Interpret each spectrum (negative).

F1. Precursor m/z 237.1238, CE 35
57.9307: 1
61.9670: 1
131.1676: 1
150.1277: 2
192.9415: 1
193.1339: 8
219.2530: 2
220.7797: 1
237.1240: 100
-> The ion is C12H17N2O3-. A better scan would help confirm this. RT = 234 s

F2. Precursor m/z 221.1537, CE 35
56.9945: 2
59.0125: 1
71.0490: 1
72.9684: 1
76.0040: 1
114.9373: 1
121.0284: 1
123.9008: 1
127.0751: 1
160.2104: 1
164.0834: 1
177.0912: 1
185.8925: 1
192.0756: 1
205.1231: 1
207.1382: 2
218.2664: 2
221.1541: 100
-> Best ion formula, uncertain: C14H21O2-. A better scan would help confirm this. RT = 236 s

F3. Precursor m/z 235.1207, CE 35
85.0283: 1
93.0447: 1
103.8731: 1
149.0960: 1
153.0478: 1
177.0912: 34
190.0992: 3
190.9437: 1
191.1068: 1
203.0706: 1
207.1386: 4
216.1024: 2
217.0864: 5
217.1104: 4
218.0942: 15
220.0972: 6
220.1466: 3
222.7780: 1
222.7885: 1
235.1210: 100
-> Mass differences fit NH3 to 218.0942, H2O to 217.1104. RT = 237 s

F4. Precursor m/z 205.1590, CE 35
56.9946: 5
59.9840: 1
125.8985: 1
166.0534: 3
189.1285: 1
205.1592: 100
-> Best ion formula, uncertain: C14H21O-. Possibly formed in the source. RT = 239 s

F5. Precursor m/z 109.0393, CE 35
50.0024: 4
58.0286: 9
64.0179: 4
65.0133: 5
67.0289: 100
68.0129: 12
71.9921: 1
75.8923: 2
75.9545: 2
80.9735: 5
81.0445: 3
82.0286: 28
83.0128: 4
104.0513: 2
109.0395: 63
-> Mass differences fit HCN to 82.0286, C2H2O to 67.0289. RT = 239 s

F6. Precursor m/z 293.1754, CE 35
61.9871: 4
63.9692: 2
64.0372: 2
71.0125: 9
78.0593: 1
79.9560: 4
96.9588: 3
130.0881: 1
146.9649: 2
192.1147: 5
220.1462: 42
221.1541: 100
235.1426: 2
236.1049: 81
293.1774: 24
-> The ion is C17H25O4-. A better scan would help confirm this. RT = 241 s

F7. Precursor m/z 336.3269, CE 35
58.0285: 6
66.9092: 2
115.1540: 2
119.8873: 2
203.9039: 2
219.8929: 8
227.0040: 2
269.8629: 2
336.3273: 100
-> Best ion formula, uncertain: C22H42NO-. A better scan would help confirm this. RT = 242 s

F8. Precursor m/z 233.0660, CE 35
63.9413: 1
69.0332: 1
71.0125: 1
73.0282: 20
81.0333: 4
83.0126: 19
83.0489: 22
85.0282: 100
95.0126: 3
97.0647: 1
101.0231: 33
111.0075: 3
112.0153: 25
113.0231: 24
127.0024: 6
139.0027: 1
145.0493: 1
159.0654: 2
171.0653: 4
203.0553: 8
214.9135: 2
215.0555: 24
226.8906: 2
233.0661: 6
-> Best ion formula, uncertain: C9H13O7-. RT = 243 s

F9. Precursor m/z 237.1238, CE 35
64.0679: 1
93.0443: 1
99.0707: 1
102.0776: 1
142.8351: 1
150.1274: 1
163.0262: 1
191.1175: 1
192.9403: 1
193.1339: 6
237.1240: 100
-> The ion is C12H17N2O3-. A better scan would help confirm this. RT = 246 s

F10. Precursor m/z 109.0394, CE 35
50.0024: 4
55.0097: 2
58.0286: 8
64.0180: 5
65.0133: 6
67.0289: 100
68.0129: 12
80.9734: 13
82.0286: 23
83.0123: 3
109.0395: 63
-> Mass differences fit HCN to 82.0286, C2H2O to 67.0289. RT = 251 s

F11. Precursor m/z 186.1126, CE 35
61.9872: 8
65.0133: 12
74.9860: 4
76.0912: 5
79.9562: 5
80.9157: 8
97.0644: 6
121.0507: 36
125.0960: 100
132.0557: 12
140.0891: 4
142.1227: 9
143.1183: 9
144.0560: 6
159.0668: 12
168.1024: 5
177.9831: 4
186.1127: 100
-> Likely formula C9H17NO3 ([M-H]-, ion C9H16NO3-). RT = 251 s

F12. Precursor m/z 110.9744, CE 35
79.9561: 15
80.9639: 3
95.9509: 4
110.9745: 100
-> Reads as inorganic or metal-containing ion. RT = 252 s

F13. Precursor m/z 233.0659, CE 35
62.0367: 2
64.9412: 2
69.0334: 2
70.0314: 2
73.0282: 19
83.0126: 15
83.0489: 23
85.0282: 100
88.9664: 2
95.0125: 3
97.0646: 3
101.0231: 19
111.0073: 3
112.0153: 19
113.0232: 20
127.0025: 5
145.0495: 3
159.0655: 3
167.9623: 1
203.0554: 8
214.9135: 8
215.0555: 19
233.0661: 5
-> Best ion formula, uncertain: C9H13O7-. RT = 255 s

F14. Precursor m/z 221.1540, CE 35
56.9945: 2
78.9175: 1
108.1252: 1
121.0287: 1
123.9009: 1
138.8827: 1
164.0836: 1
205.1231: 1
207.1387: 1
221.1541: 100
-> Best ion formula, uncertain: C14H21O2-. A better scan would help confirm this. RT = 264 s

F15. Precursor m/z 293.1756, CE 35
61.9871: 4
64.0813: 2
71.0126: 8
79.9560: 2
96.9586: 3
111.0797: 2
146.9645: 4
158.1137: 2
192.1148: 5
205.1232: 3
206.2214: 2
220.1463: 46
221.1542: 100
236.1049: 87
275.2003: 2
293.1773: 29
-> The ion is C17H25O4-. A better scan would help confirm this. RT = 265 s

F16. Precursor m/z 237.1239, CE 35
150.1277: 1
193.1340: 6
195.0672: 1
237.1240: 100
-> Best ion formula, uncertain: C12H17N2O3-. RT = 267 s

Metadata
Acquired on: Q Exactive
Method: HILIC negative mode DDA
Run type: pooled QC
Sample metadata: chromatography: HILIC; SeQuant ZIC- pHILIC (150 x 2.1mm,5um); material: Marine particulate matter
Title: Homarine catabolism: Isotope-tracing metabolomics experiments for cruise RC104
